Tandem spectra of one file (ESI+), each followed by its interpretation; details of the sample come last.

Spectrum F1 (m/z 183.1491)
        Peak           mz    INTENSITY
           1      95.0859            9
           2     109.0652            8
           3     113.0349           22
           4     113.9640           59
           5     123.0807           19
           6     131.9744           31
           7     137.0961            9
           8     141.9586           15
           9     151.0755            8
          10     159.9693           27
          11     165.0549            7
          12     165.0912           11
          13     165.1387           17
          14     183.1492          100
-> Tentative composition C10H19N2O+. This ion alone may not settle the call. Retention 119 s.

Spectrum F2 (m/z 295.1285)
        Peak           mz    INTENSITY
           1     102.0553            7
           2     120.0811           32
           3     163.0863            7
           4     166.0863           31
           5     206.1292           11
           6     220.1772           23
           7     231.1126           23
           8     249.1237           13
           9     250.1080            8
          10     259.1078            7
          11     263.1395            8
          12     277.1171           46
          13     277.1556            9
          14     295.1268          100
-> Losses from the precursor: CH3NO to 250.1080, CH2O2 to 249.1237, CH2O2 + H2O to 231.1126, C5H7NO3 to 166.0863. Fragments with one fitting formula: 163.0863 C9H11N2O+, 120.0811 C8H10N+, 102.0553 C4H8NO2+. Retention 121 s.

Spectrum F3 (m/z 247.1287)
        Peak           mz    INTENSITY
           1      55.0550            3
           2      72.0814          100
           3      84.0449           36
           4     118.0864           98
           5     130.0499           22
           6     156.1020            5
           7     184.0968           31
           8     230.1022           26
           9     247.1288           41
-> [M+H]+ of C10H18N2O5, probably gamma-glutamylvaline, CC(C)C(NC(=O)CCC(N)C(=O)O)C(=O)O. Likely class: Carboxylic acids and derivatives. Estimated probability 0.71. Retention 108 s.
Annotated peaks: 72.0814 = C4H10N+ valine immonium; 84.0449 = C4H6NO+; 118.0864 = C5H12NO2+ (*NC(C(=O)O)C(C)C); 130.0499 = C5H8NO3+ (*C(=O)CCC(N)C(=O)O); 156.1020 = C8H14NO2+ (C2H5NO3 lost); 184.0968 = C9H14NO3+ (CH5NO2 lost); 230.1022 = C10H16NO5+ (NH3 lost); 247.1288 = precursor
Ranked candidates for C10H18N2O5 [M+H]+: gamma-glutamylvaline, CC(C)C(NC(=O)CCC(N)C(=O)O)C(=O)O 71%; 2-amino-5-[[(1S)-1-carboxybutyl]amino]-5-oxopentanoic acid, CCCC(NC(=O)CCC(N)C(=O)O)C(=O)O 4%; other 25%

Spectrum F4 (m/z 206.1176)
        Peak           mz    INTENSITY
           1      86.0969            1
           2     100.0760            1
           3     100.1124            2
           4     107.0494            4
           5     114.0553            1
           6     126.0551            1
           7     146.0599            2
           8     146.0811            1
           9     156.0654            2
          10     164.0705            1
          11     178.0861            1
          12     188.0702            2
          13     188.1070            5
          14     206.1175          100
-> Tentative composition C12H16NO2+. Estimated probability 0.70. Retention 107 s.
Annotated peaks: 86.0969 = C5H12N+; 100.0760 = C5H10NO+; 107.0494 = C7H7O+ (C5H9NO lost); 114.0553 = C5H8NO2+ (C7H8 lost); 126.0551 = C6H8NO2+ (C6H8 lost); 146.0599 = C9H8NO+ (C3H8O lost); 164.0705 = C9H10NO2+ (C3H6 lost); 178.0861 = C10H12NO2+ (C2H4 lost); 188.1070 = C12H14NO+ (H2O lost); 206.1175 = precursor

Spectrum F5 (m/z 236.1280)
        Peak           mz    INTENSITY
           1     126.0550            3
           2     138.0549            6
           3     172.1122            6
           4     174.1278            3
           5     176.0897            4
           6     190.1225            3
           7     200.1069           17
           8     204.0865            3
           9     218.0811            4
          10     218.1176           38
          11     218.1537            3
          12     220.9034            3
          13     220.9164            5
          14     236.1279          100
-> C13H18NO3+; most likely C13H17NO3 as [M+H]+. No structure assigned. Estimated probability 0.85. Retention 107 s.
Annotated peaks: 126.0550 = C6H8NO2+; 138.0549 = C7H8NO2+ (C6H10O lost); 172.1122 = C12H14N+ (CH2O2 + H2O lost); 174.1278 = C12H16N+ (CH2O3 lost); 190.1225 = C12H16NO+ (CH2O2 lost); 200.1069 = C13H14NO+ (2 H2O lost); 218.1176 = C13H16NO2+ (H2O lost); 236.1279 = precursor
Ranked candidates for C13H17NO3 [M+H]+: Virosine B, O=C1C=C2CC3C(O)CC2(O1)C1CCCCN31 8%; O=C1C=C2CC(O)C3CC2(O1)C1CCCCN31 4%; other 88%

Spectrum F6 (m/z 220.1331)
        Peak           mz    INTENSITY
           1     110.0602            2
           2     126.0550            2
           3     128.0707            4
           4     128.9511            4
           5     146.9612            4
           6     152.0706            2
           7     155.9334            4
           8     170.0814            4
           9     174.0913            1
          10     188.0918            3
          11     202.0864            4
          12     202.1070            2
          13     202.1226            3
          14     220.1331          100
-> Tentative composition C13H18NO2+. Retention 120 s.

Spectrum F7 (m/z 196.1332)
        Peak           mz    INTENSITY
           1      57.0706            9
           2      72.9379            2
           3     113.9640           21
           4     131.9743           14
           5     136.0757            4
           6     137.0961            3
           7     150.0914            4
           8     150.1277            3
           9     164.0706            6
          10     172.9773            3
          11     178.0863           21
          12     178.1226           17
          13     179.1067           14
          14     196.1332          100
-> Tentative composition C11H18NO2+. Retention 107 s.

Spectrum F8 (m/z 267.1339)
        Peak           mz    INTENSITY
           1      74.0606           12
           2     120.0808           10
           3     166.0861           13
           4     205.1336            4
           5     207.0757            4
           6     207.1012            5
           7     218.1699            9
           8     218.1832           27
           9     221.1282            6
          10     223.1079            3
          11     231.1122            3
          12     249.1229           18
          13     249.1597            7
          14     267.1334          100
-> The ion is C13H19N2O4+. Likely class: Carboxylic acids and derivatives. Estimated probability 0.98. Retention 114 s.
Annotated peaks: 74.0606 = C3H8NO+; 120.0808 = C8H10N+; 166.0861 = C9H12NO2+; 205.1336 = C12H17N2O+ (CH2O3 lost); 207.1012 = C12H15O3+ (CH4N2O lost); 221.1282 = C12H17N2O2+ (CH2O2 lost); 223.1079 = C11H15N2O3+ (C2H4O lost); 231.1122 = C13H15N2O2+ (2 H2O lost); 249.1229 = C13H17N2O3+ (H2O lost); 267.1334 = precursor

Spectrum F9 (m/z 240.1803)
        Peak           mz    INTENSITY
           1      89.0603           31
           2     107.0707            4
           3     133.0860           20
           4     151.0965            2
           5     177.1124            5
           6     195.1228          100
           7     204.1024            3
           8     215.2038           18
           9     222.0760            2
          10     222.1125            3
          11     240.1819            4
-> [M+NH4]+ of C10H22O5, probably 3,6,9,12-Tetraoxatetradecan-1-ol, CCOCCOCCOCCOCCO. Estimated probability 0.72. Retention 121 s.
Annotated peaks: 89.0603 = C4H9O2+; 107.0707 = C4H11O3+ (*OCCOCCO); 177.1124 = C8H17O4+ (C2H9NO lost); 195.1228 = C8H19O5+ (C2H7N lost); 240.1819 = precursor
Ranked candidates for C10H22O5 [M+NH4]+: 3,6,9,12-Tetraoxatetradecan-1-ol, CCOCCOCCOCCOCCO 72%; other 28%

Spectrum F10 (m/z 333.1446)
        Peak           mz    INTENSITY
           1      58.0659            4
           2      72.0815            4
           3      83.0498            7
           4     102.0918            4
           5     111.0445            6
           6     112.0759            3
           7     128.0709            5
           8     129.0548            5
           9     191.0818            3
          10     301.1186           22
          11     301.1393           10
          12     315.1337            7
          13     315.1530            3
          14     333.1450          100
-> The ion is C17H21N2O5+. This scan alone may not settle the call. Estimated probability 0.91. Retention 107 s.
Annotated peaks: 58.0659 = C3H8N+; 72.0815 = C4H10N+; 83.0498 = C5H7O+; 102.0918 = C5H12NO+; 111.0445 = C6H7O2+; 112.0759 = C6H10NO+; 128.0709 = C6H10NO2+; 129.0548 = C6H9O3+; 191.0818 = C10H11N2O2+; 301.1186 = C16H17N2O4+ (CH4O lost); 315.1337 = C17H19N2O4+ (H2O lost); 333.1450 = precursor

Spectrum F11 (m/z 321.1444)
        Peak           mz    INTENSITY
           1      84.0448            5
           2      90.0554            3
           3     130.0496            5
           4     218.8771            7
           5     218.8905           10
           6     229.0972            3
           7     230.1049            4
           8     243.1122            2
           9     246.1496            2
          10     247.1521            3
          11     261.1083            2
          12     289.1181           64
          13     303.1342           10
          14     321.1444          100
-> Tentative composition C16H21N2O5+. Estimated probability 0.64. Retention 114 s.
Annotated peaks: 84.0448 = C4H6NO+; 90.0554 = C3H8NO2+; 130.0496 = C5H8NO3+; 229.0972 = C13H13N2O2+ (C3H8O3 lost); 289.1181 = C15H17N2O4+ (CH4O lost); 303.1342 = C16H19N2O4+ (H2O lost); 321.1444 = precursor

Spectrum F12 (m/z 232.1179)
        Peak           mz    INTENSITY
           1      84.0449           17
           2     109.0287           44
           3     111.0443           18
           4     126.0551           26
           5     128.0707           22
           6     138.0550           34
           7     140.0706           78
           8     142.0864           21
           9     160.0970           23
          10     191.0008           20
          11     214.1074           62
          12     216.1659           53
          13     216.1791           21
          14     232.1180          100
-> Tentative composition C10H18NO5+. Estimated probability 0.79. Retention 111 s.
Annotated peaks: 84.0449 = C4H6NO+; 109.0287 = C6H5O2+; 111.0443 = C6H7O2+; 126.0551 = C6H8NO2+; 128.0707 = C6H10NO2+; 138.0550 = C7H8NO2+ (C3H10O3 lost); 140.0706 = C7H10NO2+ (C3H8O3 lost); 142.0864 = C7H12NO2+ (C3H6O3 lost); 160.0970 = C7H14NO3+ (C3H4O2 lost); 214.1074 = C10H16NO4+ (H2O lost); 232.1180 = precursor

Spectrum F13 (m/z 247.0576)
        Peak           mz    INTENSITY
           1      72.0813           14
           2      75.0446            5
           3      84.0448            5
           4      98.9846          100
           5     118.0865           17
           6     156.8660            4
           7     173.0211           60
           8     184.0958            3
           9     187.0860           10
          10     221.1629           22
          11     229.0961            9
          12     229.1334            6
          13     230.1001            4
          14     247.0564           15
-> [M+H]+ of C6H15O8P; a weak lead is glycero-3-phospho-(1'-glycerol), O=P(O)(OCC(O)CO)OCC(O)CO or something close to it. Estimated probability 0.50. Retention 113 s.
Annotated peaks: 75.0446 = C3H7O2+; 98.9846 = H4O4P+; 173.0211 = C3H10O6P+ (C3H6O2 lost); 247.0564 = precursor
Ranked candidates for C6H15O8P [M+H]+: glycero-3-phospho-(1'-glycerol), O=P(O)(OCC(O)CO)OCC(O)CO 31%; bis(1,3-dihydroxypropan-2-yl) hydrogen phosphate, O=P(O)(OC(CO)CO)OC(CO)CO 8%; O=P(O)(OCC(O)CO)OC(CO)CO 5%; other 56%

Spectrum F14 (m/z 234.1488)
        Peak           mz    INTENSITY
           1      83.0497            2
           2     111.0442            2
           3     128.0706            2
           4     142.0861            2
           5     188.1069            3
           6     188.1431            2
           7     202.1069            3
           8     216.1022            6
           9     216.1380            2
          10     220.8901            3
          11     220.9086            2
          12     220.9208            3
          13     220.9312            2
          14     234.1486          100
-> Tentative composition C14H20NO2+. This scan alone may not settle the call. Retention 118 s.

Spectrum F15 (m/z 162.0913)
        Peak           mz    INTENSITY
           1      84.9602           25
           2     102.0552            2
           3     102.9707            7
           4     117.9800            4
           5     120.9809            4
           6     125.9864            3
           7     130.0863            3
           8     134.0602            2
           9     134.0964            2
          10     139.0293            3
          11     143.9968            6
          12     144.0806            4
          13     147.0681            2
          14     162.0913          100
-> The ion is C10H12NO+. May be an in-source fragment. Retention 107 s.

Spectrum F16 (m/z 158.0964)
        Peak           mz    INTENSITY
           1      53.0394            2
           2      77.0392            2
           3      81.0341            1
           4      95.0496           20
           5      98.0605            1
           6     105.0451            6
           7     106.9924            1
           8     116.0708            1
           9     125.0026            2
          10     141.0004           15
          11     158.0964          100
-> Unknown. Retention 116 s.

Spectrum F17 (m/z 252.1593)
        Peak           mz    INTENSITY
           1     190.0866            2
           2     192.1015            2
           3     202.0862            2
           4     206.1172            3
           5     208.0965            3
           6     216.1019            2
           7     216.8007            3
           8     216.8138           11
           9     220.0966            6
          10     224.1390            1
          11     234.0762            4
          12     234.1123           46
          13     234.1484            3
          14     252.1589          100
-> Tentative composition C14H22NO3+. Retention 110 s.

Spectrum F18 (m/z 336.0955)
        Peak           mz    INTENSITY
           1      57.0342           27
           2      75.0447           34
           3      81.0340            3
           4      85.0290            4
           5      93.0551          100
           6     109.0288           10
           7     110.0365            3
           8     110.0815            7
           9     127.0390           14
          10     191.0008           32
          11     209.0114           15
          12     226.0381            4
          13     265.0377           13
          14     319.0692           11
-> [M+NH4]+ of C9H18O10S; a weak lead is O=S(=O)(O)CC1OC(OCC(O)CO)C(O)C(O)C1O or something close to it. Likely class: Glycerolipids. Estimated probability 0.52. Retention 111 s.
Annotated peaks: 57.0342 = C3H5O+; 75.0447 = C3H7O2+; 93.0551 = C3H9O3+; 109.0288 = C6H5O2+; 127.0390 = C6H7O3+; 191.0008 = C6H7O5S+; 209.0114 = C6H9O6S+; 265.0377 = C9H13O7S+ (H9NO3 lost); 319.0692 = C9H19O10S+ (NH3 lost)
Ranked candidates for C9H18O10S [M+NH4]+: O=S(=O)(O)CC1OC(OCC(O)CO)C(O)C(O)C1O 40%; O=S(=O)(O)CC1OC(OC(CO)CO)C(O)C(O)C1O 9%; other 51%

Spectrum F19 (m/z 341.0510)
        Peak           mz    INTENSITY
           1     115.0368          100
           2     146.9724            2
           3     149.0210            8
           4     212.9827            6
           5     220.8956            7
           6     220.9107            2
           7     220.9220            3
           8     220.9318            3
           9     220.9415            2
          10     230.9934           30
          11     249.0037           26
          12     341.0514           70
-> [M+Na]+ of C9H18O10S; a weak lead is O=S(=O)(O)CC1OC(OCC(O)CO)C(O)C(O)C1O or something close to it. Likely class: Glycerolipids. Estimated probability 0.52. Retention 111 s.
Annotated peaks: 115.0368 = C3H8NaO3+; 249.0037 = C6H10NaO7S+ (C3H8O3 lost); 341.0514 = precursor
Ranked candidates for C9H18O10S [M+Na]+: O=S(=O)(O)CC1OC(OCC(O)CO)C(O)C(O)C1O 41%; O=S(=O)(O)CC1OC(OC(CO)CO)C(O)C(O)C1O 13%; other 46%

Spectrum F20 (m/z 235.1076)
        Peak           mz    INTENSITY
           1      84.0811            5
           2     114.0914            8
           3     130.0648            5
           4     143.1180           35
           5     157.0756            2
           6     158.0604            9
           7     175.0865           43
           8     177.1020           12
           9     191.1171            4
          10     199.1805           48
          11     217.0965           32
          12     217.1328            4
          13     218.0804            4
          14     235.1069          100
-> The ion is C12H15N2O3+. May be an in-source fragment. Estimated probability 0.99. Retention 115 s.
Annotated peaks: 84.0811 = C5H10N+; 114.0914 = C6H12NO+; 130.0648 = C9H8N+; 157.0756 = C10H9N2+ (C2H6O3 lost); 158.0604 = C10H8NO+ (C2H7NO2 lost); 175.0865 = C10H11N2O+ (C2H4O2 lost); 177.1020 = C10H13N2O+ (C2H2O2 lost); 217.0965 = C12H13N2O2+ (H2O lost); 235.1069 = precursor

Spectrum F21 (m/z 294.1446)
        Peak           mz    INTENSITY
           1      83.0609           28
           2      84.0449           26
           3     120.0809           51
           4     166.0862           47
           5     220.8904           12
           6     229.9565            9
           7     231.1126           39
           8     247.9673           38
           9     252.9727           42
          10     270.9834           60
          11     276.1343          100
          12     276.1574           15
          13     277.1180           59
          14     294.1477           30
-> [M+H]+ of C14H19N3O4; a weak lead is Gln-Phe, NC(=O)CCC(N)C(=O)NC(Cc1ccccc1)C(=O)O or something close to it. Estimated probability 0.51. Retention 108 s.
Annotated peaks: 83.0609 = C4H7N2+; 84.0449 = C4H6NO+; 120.0809 = C8H10N+; 166.0862 = C9H12NO2+; 231.1126 = C13H15N2O2+ (CH5NO2 lost); 276.1343 = C14H18N3O3+ (H2O lost); 277.1180 = C14H17N2O4+ (NH3 lost); 294.1477 = precursor
Ranked candidates for C14H19N3O4 [M+H]+: Gln-Phe, NC(=O)CCC(N)C(=O)NC(Cc1ccccc1)C(=O)O 42%; other 58%

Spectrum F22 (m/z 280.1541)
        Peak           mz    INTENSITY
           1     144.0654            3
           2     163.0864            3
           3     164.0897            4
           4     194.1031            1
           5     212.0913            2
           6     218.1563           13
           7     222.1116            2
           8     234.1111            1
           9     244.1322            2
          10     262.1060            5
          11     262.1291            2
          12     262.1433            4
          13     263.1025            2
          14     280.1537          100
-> Tentative composition C15H22NO4+. Retention 111 s.

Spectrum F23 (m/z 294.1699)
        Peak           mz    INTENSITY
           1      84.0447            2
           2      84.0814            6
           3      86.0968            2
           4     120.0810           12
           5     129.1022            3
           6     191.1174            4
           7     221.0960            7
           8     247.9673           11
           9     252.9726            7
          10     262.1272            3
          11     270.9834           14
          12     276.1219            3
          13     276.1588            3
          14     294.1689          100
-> Tentative composition C16H24NO4+. This scan alone may not settle the call. Retention 102 s.

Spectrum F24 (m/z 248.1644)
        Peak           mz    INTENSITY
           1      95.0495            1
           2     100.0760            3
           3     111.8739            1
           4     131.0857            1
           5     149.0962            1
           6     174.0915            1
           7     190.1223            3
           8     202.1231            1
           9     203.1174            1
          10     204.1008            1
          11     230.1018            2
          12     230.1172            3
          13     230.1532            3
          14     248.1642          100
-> C15H22NO2+; most likely C15H21NO2 as [M+H]+. No structure assigned. Retention 118 s.

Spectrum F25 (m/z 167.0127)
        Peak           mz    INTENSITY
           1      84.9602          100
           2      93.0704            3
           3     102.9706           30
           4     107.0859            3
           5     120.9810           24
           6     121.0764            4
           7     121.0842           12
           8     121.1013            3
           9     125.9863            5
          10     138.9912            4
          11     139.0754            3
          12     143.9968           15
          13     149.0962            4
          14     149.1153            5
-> Likely inorganic or metal-containing ion. Estimated probability 0.80. Retention 110 s.

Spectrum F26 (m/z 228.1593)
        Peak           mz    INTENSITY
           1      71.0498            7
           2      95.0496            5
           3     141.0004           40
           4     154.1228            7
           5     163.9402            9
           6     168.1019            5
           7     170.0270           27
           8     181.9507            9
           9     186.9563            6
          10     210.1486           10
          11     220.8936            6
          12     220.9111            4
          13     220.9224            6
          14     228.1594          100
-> C12H22NO3+; most likely C12H21NO3 as [M+H]+. No structure assigned. Retention 116 s.

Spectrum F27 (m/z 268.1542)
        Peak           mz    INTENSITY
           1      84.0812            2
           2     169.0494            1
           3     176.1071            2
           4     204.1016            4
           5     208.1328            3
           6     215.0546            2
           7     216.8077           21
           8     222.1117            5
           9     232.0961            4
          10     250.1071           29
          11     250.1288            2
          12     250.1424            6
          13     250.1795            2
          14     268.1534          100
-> The ion is C14H22NO4+. This scan alone may not settle the call. Retention 102 s.

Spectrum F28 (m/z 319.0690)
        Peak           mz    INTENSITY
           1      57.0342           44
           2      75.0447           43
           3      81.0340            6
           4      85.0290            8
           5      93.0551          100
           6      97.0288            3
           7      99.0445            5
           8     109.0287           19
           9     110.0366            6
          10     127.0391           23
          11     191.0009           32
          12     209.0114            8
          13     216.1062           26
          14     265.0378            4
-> [M+H]+ of C9H18O10S; a weak lead is O=S(=O)(O)CC1OC(OCC(O)CO)C(O)C(O)C1O or something close to it. Estimated probability 0.52. Retention 111 s.
Annotated peaks: 57.0342 = C3H5O+; 75.0447 = C3H7O2+; 81.0340 = C5H5O+; 85.0290 = C4H5O2+; 93.0551 = C3H9O3+; 99.0445 = C5H7O2+; 109.0287 = C6H5O2+; 127.0391 = C6H7O3+; 191.0009 = C6H7O5S+; 209.0114 = C6H9O6S+; 265.0378 = C9H13O7S+ (3 H2O lost)
Ranked candidates for C9H18O10S [M+H]+: O=S(=O)(O)CC1OC(OCC(O)CO)C(O)C(O)C1O 30%; O=S(=O)(O)CC1OC(OC(CO)CO)C(O)C(O)C1O 12%; other 58%

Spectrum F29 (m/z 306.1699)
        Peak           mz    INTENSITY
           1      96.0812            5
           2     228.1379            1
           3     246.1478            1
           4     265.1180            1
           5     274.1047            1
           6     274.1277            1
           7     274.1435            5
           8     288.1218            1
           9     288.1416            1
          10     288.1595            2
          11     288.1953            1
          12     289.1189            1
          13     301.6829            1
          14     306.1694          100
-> C17H24NO4+; most likely C17H23NO4 as [M+H]+. No structure assigned. This scan alone may not settle the call. Estimated probability 0.74. Retention 117 s.
Annotated peaks: 96.0812 = C6H10N+; 228.1379 = C15H18NO+ (C2H6O3 lost); 274.1435 = C16H20NO3+ (CH4O lost); 288.1595 = C17H22NO3+ (H2O lost); 306.1694 = precursor

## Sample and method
Source given for the study: environmental samples
Material: algae extract 45% in marine DOM
Extract: PPL solid-phase extraction
Method: laboratory 8
Data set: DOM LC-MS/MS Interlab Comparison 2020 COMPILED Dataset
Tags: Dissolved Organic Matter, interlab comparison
